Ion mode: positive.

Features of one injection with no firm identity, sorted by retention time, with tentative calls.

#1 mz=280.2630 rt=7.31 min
ABUNDANT [25-100%]: 67.0547 [C5H7+] 69.0701 [C5H9+] 81.0700 [C6H9+] 83.0855 [C6H11+] 95.0854 [C7H11+] 109.1012 [C8H13+] 147.1170 [C11H15+] 245.2268 [C18H29+ (H2O + NH3 lost)] 263.2378 [C18H31O+ (NH3 lost)] 280.2644 [C18H34NO+ precursor].
Annotation?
Tentatively the lipid FA 18:2 amide (C18H33NO, [M+H]+).

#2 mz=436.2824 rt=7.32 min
ABUNDANT [25-100%]: 155.0105 [C3H8O5P+] 265.2524 [C18H33O+]. LESS ABUNDANT [5-25%]: 69.0702 [C5H9+] 81.0700 [C6H9+] 83.0857 [C6H11+] 95.0856 [C7H11+] 98.9842 [H4O4P+] 121.1012 [C9H13+] 135.1168 [C10H15+] 247.2418 [C18H31+].
Best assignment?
Ion formula probably C21H43NO6P+.

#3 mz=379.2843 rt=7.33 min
ABUNDANT [25-100%]: 81.0701 [C6H9+] 93.0700 [C7H9+] 95.0855 [C7H11+] 119.0856 [C9H11+] 121.1013 [C9H13+] 133.1015 [C10H13+] 203.1797 [C15H23+] 269.2262 [C20H29+] 287.2363 [C20H31O+ (C3H8O3 lost)] 379.2842 [C23H39O4+ precursor].
Annotation?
C23H39O4+; most likely C23H38O4 as [M+H]+. No structure assigned.

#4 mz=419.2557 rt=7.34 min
ABUNDANT [25-100%]: 98.9842 [H4O4P+] 155.0105 [C3H8O5P+]. LESS ABUNDANT [5-25%]: 69.0702 [C5H9+] 81.0701 [C6H9+] 83.0857 [C6H11+] 95.0856 [C7H11+] 109.1013 [C8H13+] 121.1012 [C9H13+] 135.1169 [C10H15+] 265.2525 [C18H33O+].
What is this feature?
Tentatively CPA(18:1(9Z)/0:0), CCCCCCCCC=CCCCCCCCC(=O)OCC1COP(=O)(O)O1 or a related isomer (C21H39O6P, [M+H]+).

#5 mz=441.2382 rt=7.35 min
ABUNDANT [25-100%]: 441.2379 [C21H39NaO6P+ precursor]. LESS ABUNDANT [5-25%]: 176.9924 [C3H7NaO5P+]. LOW ABUNDANCE [0-5%]: 90.9767 340.3205.
What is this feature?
Likely CPA(18:1(9Z)/0:0), CCCCCCCCC=CCCCCCCCC(=O)OCC1COP(=O)(O)O1 or a close isomer (C21H39O6P, [M+Na]+).
Ranked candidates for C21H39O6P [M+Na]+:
- 0.70 CPA(18:1(9Z)/0:0), CCCCCCCCC=CCCCCCCCC(=O)OCC1COP(=O)(O)O1
- 0.30 something else

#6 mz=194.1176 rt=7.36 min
ABUNDANT [25-100%]: 135.0441 [C8H7O2+ (C3H9N lost)] 194.1177 [C11H16NO2+ precursor]. LESS ABUNDANT [5-25%]: 58.0656 [C3H8N+]. LOW ABUNDANCE [0-5%]: 107.0491 [C7H7O+ (C4H9NO lost)] 136.0476.
Identity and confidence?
[M]+ of C11H16NO2; best candidate, uncertain: (4-carboxyphenyl)methyl-trimethylazanium, C[N+](C)(C)Cc1ccc(C(=O)O)cc1.
Ranked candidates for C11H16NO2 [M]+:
- 0.58 (4-carboxyphenyl)methyl-trimethylazanium, C[N+](C)(C)Cc1ccc(C(=O)O)cc1
- 0.06 (3-carboxyphenyl)methyl-trimethylazanium, C[N+](C)(C)Cc1cccc(C(=O)O)c1
- 0.36 something else

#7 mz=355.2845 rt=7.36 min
ABUNDANT [25-100%]: 67.0546 [C5H7+] 81.0701 [C6H9+] 83.0857 [C6H11+] 95.0855 [C7H11+] 109.1013 [C8H13+] 123.1170 [C9H15+] 245.2265 [C18H29+] 263.2370 [C18H31O+ (C3H8O3 lost)] 337.2739 [C21H37O3+ (H2O lost)] 355.2831 [C21H39O4+ precursor].
What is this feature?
C21H39O4+; most likely C21H38O4 as [M+H]+. No structure assigned.

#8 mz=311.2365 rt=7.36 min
ABUNDANT [25-100%]: 270.3159 293.2268 [C22H29+ (H2O lost)] 311.2365 [C22H31O+ precursor]. LESS ABUNDANT [5-25%]: 57.0705 [C4H9+] 71.0860 [C5H11+] 81.0702 [C6H9+] 90.9766 107.0859 [C8H11+] 159.0808 [C11H11O+] 211.1482 [C16H19+].
Annotation?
Composition C22H31O+; not identified further. This scan alone may not settle the call.

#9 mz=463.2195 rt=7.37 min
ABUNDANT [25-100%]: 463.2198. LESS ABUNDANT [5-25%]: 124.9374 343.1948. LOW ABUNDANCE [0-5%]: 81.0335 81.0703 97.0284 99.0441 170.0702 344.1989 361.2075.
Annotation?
Low-mass fragments fit 99.0441 C5H7O2+, 97.0284 C5H5O2+, 81.0335 C5H5O+.

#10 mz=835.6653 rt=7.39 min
ABUNDANT [25-100%]: 184.0733. LESS ABUNDANT [5-25%]: 86.0965 [C5H12N+] 124.9997 146.9818 [C2H5NaO4P+] 185.0769 186.0776 652.5998. LOW ABUNDANCE [0-5%]: 60.0812.
What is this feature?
Ion formula probably C47H93N2NaO6P+.

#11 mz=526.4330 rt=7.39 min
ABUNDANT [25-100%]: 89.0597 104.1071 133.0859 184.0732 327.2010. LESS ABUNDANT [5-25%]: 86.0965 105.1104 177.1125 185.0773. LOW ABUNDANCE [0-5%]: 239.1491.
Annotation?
Low-mass fragments fit 133.0859 C6H13O3+, 104.1071 C5H14NO+, 89.0597 C4H9O2+, 86.0965 C5H12N+. Possible markers: 133.0859 (polyethylene glycol unit), 104.1071 (choline), 89.0597 (polyethylene glycol unit).

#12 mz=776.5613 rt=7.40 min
ABUNDANT [25-100%]: 184.0733 [C5H15NO4P+] 385.2736 [C25H37O3+]. LESS ABUNDANT [5-25%]: 67.0546 [C5H7+] 81.0700 [C6H9+] 86.0965 [C5H12N+] 91.0543 [C7H7+] 93.0699 [C7H9+] 95.0855 [C7H11+] 392.2933. LOW ABUNDANCE [0-5%]: 69.0701 [C5H9+].
What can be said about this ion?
Ion formula probably C45H79NO7P+.

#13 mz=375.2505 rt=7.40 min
ABUNDANT [25-100%]: 90.9766 357.2404 [C21H34NaO3+ (H2O lost)] 375.2502 [C21H36NaO4+ precursor]. LESS ABUNDANT [5-25%]: 67.0546 [C5H7+] 358.2442. LOW ABUNDANCE [0-5%]: 116.8992 135.1209 190.7890.
Annotation?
Ion formula probably C21H36NaO4+.
Ranked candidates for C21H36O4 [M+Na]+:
- 0.18 CCCCCC(C)(O)C=CC1CCC(=O)C1CCCCCCC(=O)O
- 0.82 something else

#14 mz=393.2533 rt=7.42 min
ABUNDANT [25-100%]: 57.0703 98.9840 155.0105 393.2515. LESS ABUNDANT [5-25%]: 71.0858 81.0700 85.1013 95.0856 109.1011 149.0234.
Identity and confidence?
Low-mass fragments fit 109.1011 C8H13+, 95.0856 C7H11+, 85.1013 C6H13+, 81.0700 C6H9+, 71.0858 C5H11+, 57.0703 C4H9+.

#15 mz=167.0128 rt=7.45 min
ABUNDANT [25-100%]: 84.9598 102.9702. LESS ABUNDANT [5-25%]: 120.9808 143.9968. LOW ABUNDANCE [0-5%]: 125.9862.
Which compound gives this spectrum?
Reads as inorganic or metal-containing ion.
